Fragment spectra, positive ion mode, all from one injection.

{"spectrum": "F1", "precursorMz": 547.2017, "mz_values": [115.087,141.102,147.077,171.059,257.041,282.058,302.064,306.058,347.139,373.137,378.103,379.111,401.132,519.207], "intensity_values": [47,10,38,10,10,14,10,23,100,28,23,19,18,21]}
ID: Mass differences fit CO to 519.207. By mass alone: 147.077 C5H11N2O3+, 115.087 C5H11N2O+. Retention 7.8 min.

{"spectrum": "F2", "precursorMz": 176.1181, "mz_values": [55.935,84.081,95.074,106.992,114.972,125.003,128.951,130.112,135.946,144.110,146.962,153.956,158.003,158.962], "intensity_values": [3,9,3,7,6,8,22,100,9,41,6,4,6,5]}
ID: Mass differences fit CH2O2 to 130.112. By mass alone: 84.081 C5H10N+. Retention 7.8 min.

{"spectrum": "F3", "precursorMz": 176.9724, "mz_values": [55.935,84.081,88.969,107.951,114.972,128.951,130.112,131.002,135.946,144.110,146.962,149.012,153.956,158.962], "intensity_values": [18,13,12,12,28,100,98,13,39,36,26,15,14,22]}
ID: Reads as inorganic or metal-containing ion. This scan alone may not settle the call. Confidence 0.78. Retention 7.8 min.

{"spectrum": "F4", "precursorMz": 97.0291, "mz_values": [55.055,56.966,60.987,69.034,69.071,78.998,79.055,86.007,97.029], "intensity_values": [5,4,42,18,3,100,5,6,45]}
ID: Ion formula probably C5H5O2+. May be an in-source fragment. Retention 7.8 min.

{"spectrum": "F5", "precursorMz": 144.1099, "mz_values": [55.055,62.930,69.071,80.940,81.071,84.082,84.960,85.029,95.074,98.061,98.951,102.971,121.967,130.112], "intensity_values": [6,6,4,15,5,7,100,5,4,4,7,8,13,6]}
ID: Ion formula probably C8H15O2+. What was isolated is the M+1 isotope of that ion. Retention 7.8 min.

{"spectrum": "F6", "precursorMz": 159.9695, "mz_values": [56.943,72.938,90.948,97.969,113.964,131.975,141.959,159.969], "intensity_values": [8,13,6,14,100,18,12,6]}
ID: Reads as inorganic or metal-containing ion. Confidence 0.80. Retention 7.8 min.

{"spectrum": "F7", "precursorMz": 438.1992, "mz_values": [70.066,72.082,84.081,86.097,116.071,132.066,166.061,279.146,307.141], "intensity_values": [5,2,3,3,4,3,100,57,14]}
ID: By mass alone: 70.066 C4H8N+. Retention 7.9 min.

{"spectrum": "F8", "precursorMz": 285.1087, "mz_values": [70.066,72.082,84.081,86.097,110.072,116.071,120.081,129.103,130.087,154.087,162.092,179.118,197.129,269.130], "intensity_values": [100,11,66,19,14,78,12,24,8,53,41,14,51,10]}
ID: Ranked ion formulas (unconfirmed): C12H17N2O6+ (score 0.63, explains 90%). If right, neutral C12H16N2O6, [M+H]+. By mass alone: 120.081 C8H10N+, 116.071 C5H10NO2+, 86.097 C5H12N+, 84.081 C5H10N+, 70.066 C4H8N+. Commonly read as 86.097 (leucine or isoleucine immonium), 84.081 (lysine or pipecolate immonium), 70.066 (proline immonium), though other structures fit. Retention 7.9 min.

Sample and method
Organism: Mus musculus
Instrument: Q-Exactive
Study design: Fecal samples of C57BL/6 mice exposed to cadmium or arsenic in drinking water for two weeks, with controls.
Sample: medium: drinking water; material: feces; strain: C57BL/6; time: 2 weeks exposure; method: nanoLC Q-Exactive positive DDA
Data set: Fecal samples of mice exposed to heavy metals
